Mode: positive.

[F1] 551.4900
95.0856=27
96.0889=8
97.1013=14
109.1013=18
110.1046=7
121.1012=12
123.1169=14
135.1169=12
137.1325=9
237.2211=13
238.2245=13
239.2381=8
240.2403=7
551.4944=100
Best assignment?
By mass alone: 123.1169 C9H15+, 109.1013 C8H13+, 95.0856 C7H11+. Retention time: 44.7 min.

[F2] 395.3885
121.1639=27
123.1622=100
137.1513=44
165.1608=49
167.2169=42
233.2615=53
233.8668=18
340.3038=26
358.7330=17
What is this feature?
Composition C26H51O2+; not identified further. This scan alone may not settle the call. Much of the strong signal is not assigned to this ion. Retention time: 44.9 min.

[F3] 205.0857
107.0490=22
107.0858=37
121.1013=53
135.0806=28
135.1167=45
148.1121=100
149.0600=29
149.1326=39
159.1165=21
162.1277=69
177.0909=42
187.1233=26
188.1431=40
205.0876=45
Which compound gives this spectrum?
Ion formula probably C12H13O3+. This scan alone may not settle the call. Retention time: 45.0 min.

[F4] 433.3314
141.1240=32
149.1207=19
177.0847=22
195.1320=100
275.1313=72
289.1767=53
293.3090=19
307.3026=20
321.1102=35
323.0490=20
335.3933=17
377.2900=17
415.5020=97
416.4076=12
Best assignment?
Ion formula probably C27H45O4+. This scan alone may not settle the call. Much of the strong signal is not assigned to this ion. Retention time: 45.2 min.

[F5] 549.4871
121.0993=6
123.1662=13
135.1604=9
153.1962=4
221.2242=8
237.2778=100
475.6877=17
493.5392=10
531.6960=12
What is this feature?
Composition C35H65O4+; not identified further. This scan alone may not settle the call. Retention time: 45.2 min.

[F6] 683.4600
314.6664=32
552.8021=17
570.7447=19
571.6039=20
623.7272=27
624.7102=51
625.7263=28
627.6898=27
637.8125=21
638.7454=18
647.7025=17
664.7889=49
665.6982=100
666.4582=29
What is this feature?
Ion formula probably C40H63N2O7+. Another ion of the same compound would help confirm this. Much of the strong signal is not assigned to this ion. Retention time: 45.2 min.

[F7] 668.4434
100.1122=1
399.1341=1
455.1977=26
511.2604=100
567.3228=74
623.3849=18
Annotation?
Ranked ion formulas (unconfirmed): C40H63NO5P+ (score 0.08, explains 100%). Neutral losses: C2H7N to 623.3849. Retention time: 45.2 min.

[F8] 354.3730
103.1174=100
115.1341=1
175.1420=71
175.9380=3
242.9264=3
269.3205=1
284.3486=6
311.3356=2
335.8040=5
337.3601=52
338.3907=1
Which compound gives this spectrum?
Composition C23H48NO+; not identified further. This scan alone may not settle the call. Much of the strong signal is not assigned to this ion. Retention time: 45.2 min.

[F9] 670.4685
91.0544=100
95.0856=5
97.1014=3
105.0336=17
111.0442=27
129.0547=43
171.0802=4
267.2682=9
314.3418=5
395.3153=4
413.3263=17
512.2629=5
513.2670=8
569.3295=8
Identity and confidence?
Ranked ion formulas (unconfirmed): C40H64NO7+ (score 0.33, explains 84%). By mass alone: 91.0544 C7H7+. Commonly read as 91.0544 (benzyl or tropylium), though other structures fit. Retention time: 45.3 min.

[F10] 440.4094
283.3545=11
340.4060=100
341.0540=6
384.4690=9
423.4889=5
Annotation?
Ion formula probably C27H54NO3+. Retention time: 45.3 min.

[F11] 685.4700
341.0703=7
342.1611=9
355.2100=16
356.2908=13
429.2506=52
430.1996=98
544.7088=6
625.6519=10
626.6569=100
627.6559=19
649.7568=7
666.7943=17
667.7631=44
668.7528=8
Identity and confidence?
Likely siloxane background ion. This scan alone may not settle the call. Estimated probability 0.93. Retention time: 45.4 min.

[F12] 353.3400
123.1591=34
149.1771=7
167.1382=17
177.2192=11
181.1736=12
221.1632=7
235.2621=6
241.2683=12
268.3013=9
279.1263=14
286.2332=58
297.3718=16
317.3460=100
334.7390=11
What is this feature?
Composition C23H45O2+; not identified further. This scan alone may not settle the call. Much of the strong signal is not assigned to this ion. Retention time: 45.4 min.

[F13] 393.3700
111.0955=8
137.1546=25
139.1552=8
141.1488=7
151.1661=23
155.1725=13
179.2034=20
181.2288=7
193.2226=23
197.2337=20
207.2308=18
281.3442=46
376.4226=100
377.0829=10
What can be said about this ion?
Ion formula probably C26H49O2+. This scan alone may not settle the call. Much of the strong signal is not assigned to this ion. Retention time: 45.5 min.

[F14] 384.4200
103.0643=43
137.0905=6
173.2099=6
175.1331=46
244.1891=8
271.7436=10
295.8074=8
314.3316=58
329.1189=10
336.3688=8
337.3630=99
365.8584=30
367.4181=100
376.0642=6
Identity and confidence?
Ion formula probably C25H54NO+. This scan alone may not settle the call. Much of the strong signal is not assigned to this ion. Retention time: 45.5 min.

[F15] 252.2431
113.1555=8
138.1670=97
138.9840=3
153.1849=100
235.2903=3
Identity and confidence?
Composition C15H30N3+; not identified further. This scan alone may not settle the call. Much of the strong signal is not assigned to this ion. Retention time: 45.6 min.

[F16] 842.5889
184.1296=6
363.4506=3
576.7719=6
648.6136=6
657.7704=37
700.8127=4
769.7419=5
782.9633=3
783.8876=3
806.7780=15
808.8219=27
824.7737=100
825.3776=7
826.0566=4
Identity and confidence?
Ion formula probably C46H85NO10P+. This scan alone may not settle the call. Much of the strong signal is not assigned to this ion. Retention time: 45.6 min.

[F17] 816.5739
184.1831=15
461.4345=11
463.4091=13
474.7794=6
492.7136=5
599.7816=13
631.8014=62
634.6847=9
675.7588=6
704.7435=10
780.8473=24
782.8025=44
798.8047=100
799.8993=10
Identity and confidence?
Composition C44H83NO10P+; not identified further. This scan alone may not settle the call. Much of the strong signal is not assigned to this ion. Retention time: 45.7 min.

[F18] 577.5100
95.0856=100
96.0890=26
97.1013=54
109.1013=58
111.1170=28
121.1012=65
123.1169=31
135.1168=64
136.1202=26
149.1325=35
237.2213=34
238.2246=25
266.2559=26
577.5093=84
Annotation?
Ranked ion formulas (unconfirmed): C37H70O2P+ (score 0.81, explains 71%). By mass alone: 135.1168 C10H15+, 121.1012 C9H13+, 95.0856 C7H11+. Retention time: 45.7 min.

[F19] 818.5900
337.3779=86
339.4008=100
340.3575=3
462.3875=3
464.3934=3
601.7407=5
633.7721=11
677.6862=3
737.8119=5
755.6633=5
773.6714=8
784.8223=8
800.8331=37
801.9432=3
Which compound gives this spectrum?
Ion formula probably C44H85NO10P+. This scan alone may not settle the call. Much of the strong signal is not assigned to this ion. Retention time: 45.8 min.

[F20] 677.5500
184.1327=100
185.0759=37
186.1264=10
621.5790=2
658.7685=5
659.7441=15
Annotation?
Ion formula probably C45H73O4+. This scan alone may not settle the call. Much of the strong signal is not assigned to this ion. Retention time: 45.9 min.

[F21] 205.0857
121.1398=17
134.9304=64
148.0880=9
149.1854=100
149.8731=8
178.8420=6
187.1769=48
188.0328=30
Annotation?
Ion formula probably C12H13O3+. This scan alone may not settle the call. Much of the strong signal is not assigned to this ion. Retention time: 46.0 min.

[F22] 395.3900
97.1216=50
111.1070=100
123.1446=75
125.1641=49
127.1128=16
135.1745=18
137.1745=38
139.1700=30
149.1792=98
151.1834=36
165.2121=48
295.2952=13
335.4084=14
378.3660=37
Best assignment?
Composition C26H51O2+; not identified further. This scan alone may not settle the call. Much of the strong signal is not assigned to this ion. Retention time: 46.1 min.

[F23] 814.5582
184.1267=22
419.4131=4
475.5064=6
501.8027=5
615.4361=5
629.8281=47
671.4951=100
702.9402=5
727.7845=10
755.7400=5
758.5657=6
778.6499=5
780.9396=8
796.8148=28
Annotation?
Ion formula probably C44H81NO10P+. Retention time: 46.1 min.

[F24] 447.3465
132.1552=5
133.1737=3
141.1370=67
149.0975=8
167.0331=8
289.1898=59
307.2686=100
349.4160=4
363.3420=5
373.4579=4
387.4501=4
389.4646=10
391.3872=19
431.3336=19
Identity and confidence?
Ion formula probably C28H47O4+. This scan alone may not settle the call. Much of the strong signal is not assigned to this ion. Retention time: 46.1 min.

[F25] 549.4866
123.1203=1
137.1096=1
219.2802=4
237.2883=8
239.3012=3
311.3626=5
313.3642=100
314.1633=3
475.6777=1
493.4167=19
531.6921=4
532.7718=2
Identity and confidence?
Composition C35H65O4+; not identified further. This scan alone may not settle the call. Much of the strong signal is not assigned to this ion. Retention time: 46.3 min.

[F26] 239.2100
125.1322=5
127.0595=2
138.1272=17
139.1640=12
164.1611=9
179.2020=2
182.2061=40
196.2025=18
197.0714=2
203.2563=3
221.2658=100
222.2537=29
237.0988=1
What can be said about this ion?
Ion formula probably C14H27N2O+. This scan alone may not settle the call. Much of the strong signal is not assigned to this ion. Retention time: 46.3 min.

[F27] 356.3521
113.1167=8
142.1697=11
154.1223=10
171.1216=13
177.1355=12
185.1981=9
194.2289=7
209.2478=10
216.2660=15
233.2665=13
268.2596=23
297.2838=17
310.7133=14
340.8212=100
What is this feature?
Ion formula probably C22H46NO2+. Much of the strong signal is not assigned to this ion. Retention time: 46.4 min.

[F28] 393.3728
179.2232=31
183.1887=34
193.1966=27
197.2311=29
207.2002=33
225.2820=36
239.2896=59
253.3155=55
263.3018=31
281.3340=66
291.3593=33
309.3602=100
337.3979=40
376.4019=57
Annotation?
Ion formula probably C26H49O2+. This scan alone may not settle the call. Much of the strong signal is not assigned to this ion. Retention time: 46.6 min.

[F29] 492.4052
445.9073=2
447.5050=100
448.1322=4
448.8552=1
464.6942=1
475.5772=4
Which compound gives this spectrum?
Ion formula probably C30H54NO4+. This scan alone may not settle the call. Much of the strong signal is not assigned to this ion. Retention time: 46.6 min.

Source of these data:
Sample origin: Homo sapiens
Acquired on: LTQ Orbitrap Velos
Preparation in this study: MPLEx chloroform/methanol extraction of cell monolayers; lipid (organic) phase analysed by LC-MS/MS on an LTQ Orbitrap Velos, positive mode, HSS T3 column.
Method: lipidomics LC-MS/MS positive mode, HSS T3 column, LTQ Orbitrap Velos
Material: primary human airway epithelial cells
Treatment: icMERS-CoV infection
Time: 24 h
Title: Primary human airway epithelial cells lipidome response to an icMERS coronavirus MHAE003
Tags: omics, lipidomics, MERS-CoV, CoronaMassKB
